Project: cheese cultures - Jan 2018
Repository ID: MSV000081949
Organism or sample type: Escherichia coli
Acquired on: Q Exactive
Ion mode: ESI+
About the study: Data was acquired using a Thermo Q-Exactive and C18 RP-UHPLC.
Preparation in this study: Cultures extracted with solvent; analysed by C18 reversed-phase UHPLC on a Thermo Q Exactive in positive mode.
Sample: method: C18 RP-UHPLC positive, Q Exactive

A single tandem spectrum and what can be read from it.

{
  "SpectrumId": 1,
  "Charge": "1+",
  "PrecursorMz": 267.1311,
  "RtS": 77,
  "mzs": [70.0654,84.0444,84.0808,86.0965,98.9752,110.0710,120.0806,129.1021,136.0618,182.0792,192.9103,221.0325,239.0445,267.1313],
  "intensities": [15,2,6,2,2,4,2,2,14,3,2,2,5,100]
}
C11H20N2NaO4+; most likely C11H20N2O4 as [M+Na]+. No structure assigned. Likely class: Carboxylic acids and derivatives. Another ion of the same compound would help confirm this. (p = 0.88).
Annotated peaks: m/z 70.0654 C4H8N+ | m/z 84.0444 C4H6NO+ | m/z 84.0808 C5H10N+ | m/z 86.0965 C5H12N+ | m/z 120.0806 C8H10N+ | m/z 129.1021 C6H13N2O+ | m/z 182.0792 C7H13NNaO3+ (C4H7NO lost) | m/z 267.1313 precursor
